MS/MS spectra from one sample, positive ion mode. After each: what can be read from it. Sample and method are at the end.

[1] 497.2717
strong (>30%): 335.2186 [C18H32NaO4+] 497.2746 [C24H42NaO9+ (precursor)]
Interpretation: Ion formula probably C24H42NaO9+. CE 27.5.

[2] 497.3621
strong (>30%): 437.3410
medium (5-30%): 89.0601 438.3443
weak (<5%): 81.0704 [C6H9+]
Interpretation: Ion formula probably C30H50NaO4+. CE 27.5.

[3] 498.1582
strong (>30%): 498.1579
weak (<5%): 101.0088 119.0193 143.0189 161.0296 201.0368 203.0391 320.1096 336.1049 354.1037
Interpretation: Mass differences fit C6H10O5 to 336.1049. Ranked ion formulas (unconfirmed): C20H29NNaO12+ 0.49. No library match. CE 27.5.

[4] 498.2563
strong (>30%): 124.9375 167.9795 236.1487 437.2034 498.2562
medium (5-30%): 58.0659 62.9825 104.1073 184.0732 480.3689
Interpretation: By mass alone: 104.1073 C5H14NO+, 58.0659 C3H8N+. No confident formula. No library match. CE 27.5.

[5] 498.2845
strong (>30%): 133.0284 [C8H5O2+]
medium (5-30%): 105.0338 [C7H5O+] 129.0699 [C10H9+] 157.0647 [C11H9O+] 161.0594 [C10H9O2+] 175.0752 [C11H11O2+] 203.0702 [C12H11O3+] 231.0648 [C13H11O4+]
weak (<5%): 131.0856 [C10H11+]
Interpretation: Ion formula probably C29H40NO6+. CE 27.5.

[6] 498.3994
strong (>30%): 57.0706 [C4H9+] 89.0601 [C4H9O2+] 133.0858 [C6H13O3+]
medium (5-30%): 71.0862 [C5H11+] 73.0655 [C4H9O+] 85.1016 [C6H13+] 177.1117 [C8H17O4+] 243.2317 [C15H31O2+] 327.2003 [C14H31O8+] 481.3718 [C25H53O8+ (loss of NH3)]
Interpretation: [M+NH4]+ of C25H52O8; a weak lead is CCCCCCCCCCCOCCOCCOCCOCCOCCOCCOCCO or something close to it. CE 27.5.
Structure candidates for C25H52O8 [M+NH4]+, most likely first: 30% CCCCCCCCCCOCC(C)OCCOCCOCCOCCOCCOCCO | 12% CCCCCCCCCCCOCCOCCOCCOCCOCCOCCOCCO | 58% none of these

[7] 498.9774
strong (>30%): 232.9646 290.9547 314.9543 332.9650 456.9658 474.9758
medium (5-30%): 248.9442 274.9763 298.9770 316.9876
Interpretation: Reads as inorganic or metal-containing ion. CE 27.5.

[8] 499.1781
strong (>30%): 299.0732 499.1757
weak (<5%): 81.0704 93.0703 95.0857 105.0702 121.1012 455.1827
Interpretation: Ranked ion formulas (unconfirmed): C21H32NaO12+ 0.34. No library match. CE 27.5.

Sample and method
Study organism: Clematis chinensis
Instrument: Q Exactive
Data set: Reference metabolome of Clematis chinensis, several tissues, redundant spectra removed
